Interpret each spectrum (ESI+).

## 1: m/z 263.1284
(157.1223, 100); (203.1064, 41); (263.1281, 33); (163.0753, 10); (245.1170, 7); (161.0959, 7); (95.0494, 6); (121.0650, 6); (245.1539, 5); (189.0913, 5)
Ion formula C15H19O4+; adduct and structure open. RT = 432 s

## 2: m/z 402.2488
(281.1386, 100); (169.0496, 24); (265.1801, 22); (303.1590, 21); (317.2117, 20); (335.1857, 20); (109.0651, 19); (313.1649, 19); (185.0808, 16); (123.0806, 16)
Likely formula C20H32O7 ([M+NH4]+, ion C20H36NO7+). (p = 0.88). RT = 525 s.
Fragment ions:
- 335.1857 = C19H27O5+ (CH9NO2 lost)
- 313.1649 = C16H25O6+ (C4H11NO lost)
- 303.1590 = C18H23O4+ (C2H13NO3 lost)
- 265.1801 = C16H25O3+
- 185.0808 = C9H13O4+
- 169.0496 = C8H9O4+
- 109.0651 = C7H9O+

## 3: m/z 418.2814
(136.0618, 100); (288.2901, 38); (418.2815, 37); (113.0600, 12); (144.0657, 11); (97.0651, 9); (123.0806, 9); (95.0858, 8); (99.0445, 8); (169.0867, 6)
Tentative composition C22H36N5O3+. A better scan would help confirm this. (p = 0.76). RT = 466 s.
Fragment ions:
- 418.2815 = C22H36N5O3+ precursor
- 169.0867 = C9H13O3+
- 144.0657 = C6H10NO3+
- 136.0618 = C5H6N5+
- 113.0600 = C6H9O2+
- 99.0445 = C5H7O2+
- 97.0651 = C6H9O+
- 95.0858 = C7H11+

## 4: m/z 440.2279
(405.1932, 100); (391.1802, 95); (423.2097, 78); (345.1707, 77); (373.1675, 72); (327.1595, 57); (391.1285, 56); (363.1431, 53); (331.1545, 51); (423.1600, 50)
Likely formula C22H30O8 ([M+NH4]+, ion C22H34NO8+). RT = 411 s

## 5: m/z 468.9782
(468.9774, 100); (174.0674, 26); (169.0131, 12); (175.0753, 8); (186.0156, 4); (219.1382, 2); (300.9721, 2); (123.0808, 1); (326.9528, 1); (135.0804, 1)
Low-mass fragments fit 135.0804 C9H11O+. Formula: undetermined. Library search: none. RT = 427 s

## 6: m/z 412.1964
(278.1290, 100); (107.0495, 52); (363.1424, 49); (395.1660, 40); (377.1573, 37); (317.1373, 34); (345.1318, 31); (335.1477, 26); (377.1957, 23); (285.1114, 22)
Likely formula C20H26O8 ([M+NH4]+, ion C20H30NO8+). RT = 412 s

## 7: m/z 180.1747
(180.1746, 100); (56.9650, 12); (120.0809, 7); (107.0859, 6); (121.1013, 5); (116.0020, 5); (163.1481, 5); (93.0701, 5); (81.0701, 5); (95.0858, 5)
Ion formula C12H22N+; adduct and structure open. Possibly formed in the source. (p = 0.97). RT = 482 s.
Fragment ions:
- 180.1746 = C12H22N+ precursor
- 163.1481 = C12H19+ (NH3 lost)
- 107.0859 = C8H11+ (C4H11N lost)
- 95.0858 = C7H11+ (C5H11N lost)
- 93.0701 = C7H9+ (C5H13N lost)
- 81.0701 = C6H9+ (C6H13N lost)

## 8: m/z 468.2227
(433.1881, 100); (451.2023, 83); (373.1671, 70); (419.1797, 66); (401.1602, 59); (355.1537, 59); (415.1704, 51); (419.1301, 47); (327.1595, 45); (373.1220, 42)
Ion formula C23H34NO9+; adduct and structure open. RT = 368 s

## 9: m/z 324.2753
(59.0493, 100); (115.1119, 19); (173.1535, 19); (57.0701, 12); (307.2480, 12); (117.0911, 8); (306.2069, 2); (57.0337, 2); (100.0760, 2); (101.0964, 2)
Likely formula C16H34O5 ([M+NH4]+, ion C16H38NO5+). Class: Organooxygen compounds. (p = 0.98). RT = 494 s.
Fragment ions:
- 307.2480 = C16H35O5+ (NH3 lost)
- 173.1535 = C10H21O2+
- 117.0911 = C6H13O2+
- 115.1119 = C7H15O+
- 59.0493 = C3H7O+
- 57.0701 = C4H9+
Structure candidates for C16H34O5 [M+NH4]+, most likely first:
- CCCCOCC(C)OCC(C)OCC(C)OCC(C)O 0.30
- 3-[3-[3-(3-butoxypropoxy)propoxy]propoxy]propan-1-ol, CCCCOCCCOCCCOCCCOCCCO 0.21
- 2-[2-[2-(2-butoxypropoxy)propoxy]propoxy]propan-1-ol, CCCCOC(C)COC(C)COC(C)COC(C)CO 0.07
- something else 0.42

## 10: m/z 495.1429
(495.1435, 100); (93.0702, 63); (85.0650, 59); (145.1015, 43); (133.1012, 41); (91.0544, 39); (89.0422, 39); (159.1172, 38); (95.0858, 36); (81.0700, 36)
Low-mass fragments fit 159.1172 C12H15+, 145.1015 C11H13+, 133.1012 C10H13+, 95.0858 C7H11+, 93.0702 C7H9+, 91.0544 C7H7+, 85.0650 C5H9O+, 81.0700 C6H9+. Formula: undetermined. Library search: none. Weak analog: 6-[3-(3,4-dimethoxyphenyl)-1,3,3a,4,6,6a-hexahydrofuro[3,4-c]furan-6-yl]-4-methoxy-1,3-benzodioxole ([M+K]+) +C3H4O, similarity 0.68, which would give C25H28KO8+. RT = 443 s

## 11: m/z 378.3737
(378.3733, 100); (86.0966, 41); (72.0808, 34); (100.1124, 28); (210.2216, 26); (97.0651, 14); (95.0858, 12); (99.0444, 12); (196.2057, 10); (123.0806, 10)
Tentative composition C25H48NO+. (p = 0.81). RT = 541 s.
Fragment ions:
- 378.3733 = C25H48NO+ precursor
- 210.2216 = C14H28N+
- 196.2057 = C13H26N+
- 100.1124 = C6H14N+
- 97.0651 = C6H9O+
- 95.0858 = C7H11+
- 86.0966 = C5H12N+
- 72.0808 = C4H10N+

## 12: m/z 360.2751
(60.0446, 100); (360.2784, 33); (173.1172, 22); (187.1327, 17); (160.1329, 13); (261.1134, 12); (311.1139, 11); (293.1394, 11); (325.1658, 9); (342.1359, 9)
Likely formula C19H37NO5 ([M+H]+, ion C19H38NO5+). (p = 0.82). RT = 366 s.
Fragment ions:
- 360.2784 = C19H38NO5+ precursor
- 187.1327 = C10H19O3+
- 173.1172 = C9H17O3+
- 160.1329 = C8H18NO2+
- 60.0446 = C2H6NO+

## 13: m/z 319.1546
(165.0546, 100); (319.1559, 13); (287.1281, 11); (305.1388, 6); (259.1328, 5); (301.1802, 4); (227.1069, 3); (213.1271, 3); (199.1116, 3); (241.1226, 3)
Tentative composition C18H23O5+. This spectrum alone may not be enough to confirm it. (p = 0.69). RT = 500 s.
Fragment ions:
- 319.1559 = C18H23O5+ precursor
- 305.1388 = C17H21O5+ (CH2 lost)
- 287.1281 = C17H19O4+ (CH4O lost)
- 259.1328 = C16H19O3+ (C2H4O2 lost)
- 165.0546 = C9H9O3+

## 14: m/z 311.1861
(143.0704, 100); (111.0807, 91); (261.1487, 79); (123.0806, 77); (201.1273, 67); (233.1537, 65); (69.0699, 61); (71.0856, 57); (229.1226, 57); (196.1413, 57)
Likely formula C17H26O5 ([M+H]+, ion C17H27O5+). (p = 0.81). RT = 526 s.
Fragment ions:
- 261.1487 = C16H21O3+ (CH6O2 lost)
- 233.1537 = C15H21O2+ (C2H6O3 lost)
- 229.1226 = C15H17O2+ (C2H10O3 lost)
- 201.1273 = C14H17O+
- 143.0704 = C7H11O3+
- 111.0807 = C7H11O+
- 71.0856 = C5H11+
- 69.0699 = C5H9+

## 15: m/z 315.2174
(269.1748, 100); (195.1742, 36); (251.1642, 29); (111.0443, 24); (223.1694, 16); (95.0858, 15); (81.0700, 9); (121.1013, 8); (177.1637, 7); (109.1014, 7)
Likely formula C17H30O5 ([M+H]+, ion C17H31O5+). (p = 0.87). RT = 564 s.
Fragment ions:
- 269.1748 = C15H25O4+ (C2H6O lost)
- 251.1642 = C15H23O3+ (C2H8O2 lost)
- 223.1694 = C14H23O2+ (C3H8O3 lost)
- 195.1742 = C13H23O+
- 177.1637 = C13H21+
- 111.0443 = C6H7O2+
- 109.1014 = C8H13+
- 95.0858 = C7H11+
- 81.0700 = C6H9+

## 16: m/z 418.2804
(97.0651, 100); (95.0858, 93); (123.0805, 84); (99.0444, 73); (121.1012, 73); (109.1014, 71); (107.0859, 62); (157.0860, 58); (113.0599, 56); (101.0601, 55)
Likely formula C21H36O7 ([M+NH4]+, ion C21H40NO7+). (p = 0.88). RT = 570 s.
Fragment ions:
- 157.0860 = C8H13O3+
- 113.0599 = C6H9O2+
- 109.1014 = C8H13+
- 107.0859 = C8H11+
- 101.0601 = C5H9O2+
- 99.0444 = C5H7O2+
- 97.0651 = C6H9O+
- 95.0858 = C7H11+

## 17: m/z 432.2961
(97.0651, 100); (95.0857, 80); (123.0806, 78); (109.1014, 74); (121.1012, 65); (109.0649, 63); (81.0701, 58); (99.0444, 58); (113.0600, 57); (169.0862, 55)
Likely formula C22H38O7 ([M+NH4]+, ion C22H42NO7+). (p = 0.90). RT = 572 s.
Fragment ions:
- 169.0862 = C9H13O3+
- 113.0600 = C6H9O2+
- 109.1014 = C8H13+
- 109.0649 = C7H9O+
- 99.0444 = C5H7O2+
- 97.0651 = C6H9O+
- 95.0857 = C7H11+
- 81.0701 = C6H9+

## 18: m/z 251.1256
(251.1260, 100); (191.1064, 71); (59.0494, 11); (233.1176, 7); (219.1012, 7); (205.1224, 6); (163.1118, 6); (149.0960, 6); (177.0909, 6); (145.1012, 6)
Likely formula C12H20O4 ([M+Na]+, ion C12H20NaO4+). (p = 0.89). RT = 422 s.
Fragment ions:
- 251.1260 = C12H20NaO4+ precursor
- 191.1064 = C12H15O2+ (H5NaO2 lost)
- 177.0909 = C11H13O2+ (CH7NaO2 lost)
- 163.1118 = C11H15O+ (CH5NaO3 lost)
- 149.0960 = C10H13O+
- 145.1012 = C11H13+
- 59.0494 = C3H7O+

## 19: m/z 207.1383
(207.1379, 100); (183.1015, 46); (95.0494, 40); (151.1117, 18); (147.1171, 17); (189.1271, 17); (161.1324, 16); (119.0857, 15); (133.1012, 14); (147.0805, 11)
Ion formula C13H19O2+; adduct and structure open. (p = 1.00). RT = 457 s.
Fragment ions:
- 207.1379 = C13H19O2+ precursor
- 189.1271 = C13H17O+ (H2O lost)
- 161.1324 = C12H17+ (CH2O2 lost)
- 151.1117 = C10H15O+ (C3H4O lost)
- 147.1171 = C11H15+ (C2H4O2 lost)
- 147.0805 = C10H11O+ (C3H8O lost)
- 133.1012 = C10H13+ (C3H6O2 lost)
- 119.0857 = C9H11+ (C4H8O2 lost)
- 95.0494 = C6H7O+

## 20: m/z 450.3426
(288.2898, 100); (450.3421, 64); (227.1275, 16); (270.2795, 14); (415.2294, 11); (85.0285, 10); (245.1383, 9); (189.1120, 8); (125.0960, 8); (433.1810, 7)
Tentative composition C23H48NO7+. (p = 0.81). RT = 418 s.
Fragment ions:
- 450.3421 = C23H48NO7+ precursor
- 288.2898 = C17H38NO2+
- 270.2795 = C17H36NO+
- 245.1383 = C12H21O5+
- 227.1275 = C12H19O4+
- 189.1120 = C9H17O4+
- 125.0960 = C8H13O+
- 85.0285 = C4H5O2+

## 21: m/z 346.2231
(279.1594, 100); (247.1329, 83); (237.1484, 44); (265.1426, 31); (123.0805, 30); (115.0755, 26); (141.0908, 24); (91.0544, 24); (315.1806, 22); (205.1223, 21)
Likely formula C17H28O6 ([M+NH4]+, ion C17H32NO6+). A better scan would help confirm this. (p = 0.91). RT = 493 s.
Fragment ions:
- 315.1806 = C16H27O6+ (CH5N lost)
- 279.1594 = C16H23O4+ (CH9NO2 lost)
- 265.1426 = C15H21O4+ (C2H11NO2 lost)
- 247.1329 = C15H19O3+ (C2H13NO3 lost)
- 237.1484 = C14H21O3+
- 141.0908 = C8H13O2+
- 115.0755 = C6H11O2+
- 91.0544 = C7H7+

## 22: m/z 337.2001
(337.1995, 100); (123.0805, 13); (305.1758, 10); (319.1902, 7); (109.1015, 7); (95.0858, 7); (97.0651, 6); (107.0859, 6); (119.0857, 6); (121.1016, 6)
Tentative composition C19H29O5+. A better scan would help confirm this. (p = 0.80). RT = 513 s.
Fragment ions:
- 337.1995 = C19H29O5+ precursor
- 319.1902 = C19H27O4+ (H2O lost)
- 305.1758 = C18H25O4+ (CH4O lost)
- 119.0857 = C9H11+
- 109.1015 = C8H13+
- 107.0859 = C8H11+
- 97.0651 = C6H9O+
- 95.0858 = C7H11+

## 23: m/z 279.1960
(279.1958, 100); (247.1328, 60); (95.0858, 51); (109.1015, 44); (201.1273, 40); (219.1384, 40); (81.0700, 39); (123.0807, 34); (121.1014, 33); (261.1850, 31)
Ion formula C17H27O3+; adduct and structure open. Possibly formed in the source. (p = 0.99). RT = 526 s.
Fragment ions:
- 279.1958 = C17H27O3+ precursor
- 261.1850 = C17H25O2+ (H2O lost)
- 219.1384 = C14H19O2+ (C3H8O lost)
- 201.1273 = C14H17O+ (C3H10O2 lost)
- 109.1015 = C8H13+
- 95.0858 = C7H11+
- 81.0700 = C6H9+

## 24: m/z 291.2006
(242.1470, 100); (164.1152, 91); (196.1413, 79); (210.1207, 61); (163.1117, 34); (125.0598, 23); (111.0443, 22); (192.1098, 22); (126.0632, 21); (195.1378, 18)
Formula: undetermined. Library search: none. RT = 452 s

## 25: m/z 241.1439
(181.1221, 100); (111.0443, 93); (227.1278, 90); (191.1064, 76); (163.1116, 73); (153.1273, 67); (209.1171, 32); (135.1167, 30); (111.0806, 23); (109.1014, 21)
Likely formula C13H20O4 ([M+H]+, ion C13H21O4+). (p = 0.72). RT = 484 s.
Fragment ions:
- 227.1278 = C12H19O4+ (CH2 lost)
- 209.1171 = C12H17O3+ (CH4O lost)
- 191.1064 = C12H15O2+ (CH6O2 lost)
- 181.1221 = C11H17O2+ (C2H4O2 lost)
- 163.1116 = C11H15O+ (C2H6O3 lost)
- 153.1273 = C10H17O+ (C3H4O3 lost)
- 135.1167 = C10H15+
- 111.0806 = C7H11O+
- 111.0443 = C6H7O2+
- 109.1014 = C8H13+
Structure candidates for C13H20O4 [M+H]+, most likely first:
- methyl 7-(3-hydroxy-5-oxocyclopenten-1-yl)heptanoate, COC(=O)CCCCCCC1=CC(O)CC1=O 0.09
- methyl 7-(2,5-dioxocyclopentyl)heptanoate, COC(=O)CCCCCCC1C(=O)CCC1=O 0.09
- methyl 7-(2-methyl-5-oxo-2H-furan-4-yl)heptanoate, COC(=O)CCCCCCC1=CC(C)OC1=O 0.04
- methyl 7-(4-hydroxy-5-oxocyclopenten-1-yl)heptanoate, COC(=O)CCCCCCC1=CCC(O)C1=O 0.04
- something else 0.74

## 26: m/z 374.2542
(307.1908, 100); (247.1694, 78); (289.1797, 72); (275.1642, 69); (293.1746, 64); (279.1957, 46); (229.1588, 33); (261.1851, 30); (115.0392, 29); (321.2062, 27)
Tentatively dimethyl 6,12-dioxoheptadecanedioate, COC(=O)CCCCC(=O)CCCCCC(=O)CCCCC(=O)OC or a related isomer (C19H32O6, [M+NH4]+). Class: Fatty Acyls. (p = 0.50). RT = 518 s.
Fragment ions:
- 321.2062 = C19H29O4+ (2 H2O + NH3 lost)
- 307.1908 = C18H27O4+ (CH9NO2 lost)
- 293.1746 = C17H25O4+ (C2H11NO2 lost)
- 289.1797 = C18H25O3+ (CH11NO3 lost)
- 279.1957 = C17H27O3+ (C2H9NO3 lost)
- 275.1642 = C17H23O3+ (C2H13NO3 lost)
- 261.1851 = C17H25O2+
- 247.1694 = C16H23O2+
- 229.1588 = C16H21O+
- 115.0392 = C5H7O3+

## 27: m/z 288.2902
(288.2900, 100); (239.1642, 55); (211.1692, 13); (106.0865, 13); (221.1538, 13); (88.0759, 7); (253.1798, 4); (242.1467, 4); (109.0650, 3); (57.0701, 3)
Ion formula C17H38NO2+; adduct and structure open. RT = 502 s

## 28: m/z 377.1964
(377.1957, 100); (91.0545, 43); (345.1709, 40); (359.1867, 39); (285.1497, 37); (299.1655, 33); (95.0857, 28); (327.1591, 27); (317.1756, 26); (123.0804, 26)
Likely formula C21H28O6 ([M+H]+, ion C21H29O6+). Class: Prenol lipids. (p = 0.83). RT = 490 s.
Fragment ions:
- 377.1957 = C21H29O6+ precursor
- 359.1867 = C21H27O5+ (H2O lost)
- 345.1709 = C20H25O5+ (CH4O lost)
- 327.1591 = C20H23O4+ (CH6O2 lost)
- 317.1756 = C19H25O4+ (C2H4O2 lost)
- 299.1655 = C19H23O3+ (C2H6O3 lost)
- 285.1497 = C18H21O3+ (C3H8O3 lost)
- 95.0857 = C7H11+
- 91.0545 = C7H7+

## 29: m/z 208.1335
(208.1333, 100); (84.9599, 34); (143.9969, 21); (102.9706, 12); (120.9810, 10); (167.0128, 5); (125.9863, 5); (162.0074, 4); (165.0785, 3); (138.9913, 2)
Tentative composition C12H18NO2+. This ion alone may not settle the call. RT = 434 s

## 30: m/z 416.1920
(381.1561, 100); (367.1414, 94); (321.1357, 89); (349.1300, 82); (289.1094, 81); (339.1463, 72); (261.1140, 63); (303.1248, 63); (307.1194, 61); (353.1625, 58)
Ion formula C19H30NO9+; adduct and structure open. A better scan would help confirm this. RT = 359 s

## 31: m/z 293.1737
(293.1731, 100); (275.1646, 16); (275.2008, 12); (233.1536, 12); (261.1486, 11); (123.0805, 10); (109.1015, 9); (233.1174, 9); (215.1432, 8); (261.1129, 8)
Low-mass fragments fit 109.1015 C8H13+. Formula: undetermined. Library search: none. RT = 492 s

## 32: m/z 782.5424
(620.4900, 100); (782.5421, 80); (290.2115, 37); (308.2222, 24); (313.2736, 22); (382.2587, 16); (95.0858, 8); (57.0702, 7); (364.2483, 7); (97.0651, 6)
Losses from the precursor: C6H10O5 to 620.4900. Low-mass fragments fit 97.0651 C6H9O+, 95.0858 C7H11+, 57.0702 C4H9+. Formula: undetermined. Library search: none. RT = 551 s

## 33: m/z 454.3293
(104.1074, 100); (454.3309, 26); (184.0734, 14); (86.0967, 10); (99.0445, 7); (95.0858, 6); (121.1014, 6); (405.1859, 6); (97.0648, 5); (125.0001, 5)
A weak lead: LPC O-14:0, C22H48NO6P, [M+H]+. (p = 0.70). RT = 533 s.
Fragment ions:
- 454.3309 = C22H49NO6P+ precursor
- 184.0734 = C5H15NO4P+
- 125.0001 = C2H6O4P+
- 104.1074 = C5H14NO+
- 99.0445 = C5H7O2+
- 97.0648 = C6H9O+
- 95.0858 = C7H11+
- 86.0967 = C5H12N+

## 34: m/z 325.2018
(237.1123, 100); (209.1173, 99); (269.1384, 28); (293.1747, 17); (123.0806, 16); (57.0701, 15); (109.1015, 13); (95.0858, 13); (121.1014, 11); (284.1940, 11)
Likely formula C18H28O5 ([M+H]+, ion C18H29O5+). (p = 0.74). RT = 552 s.
Fragment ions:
- 293.1747 = C17H25O4+ (CH4O lost)
- 269.1384 = C14H21O5+ (C4H8 lost)
- 237.1123 = C13H17O4+ (C5H12O lost)
- 209.1173 = C12H17O3+
- 109.1015 = C8H13+
- 95.0858 = C7H11+
- 57.0701 = C4H9+

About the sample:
Listed for the study as a whole: environmental samples, Synechococcus
Instrument: Q Exactive
Material: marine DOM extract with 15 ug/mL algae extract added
Method: positive mode, Q Exactive, MS2 DDA
Data set: DOM LCMS Interlab Ring Trial - Lab 2
Tags: Interlab DOM LCMS ring trial
Repository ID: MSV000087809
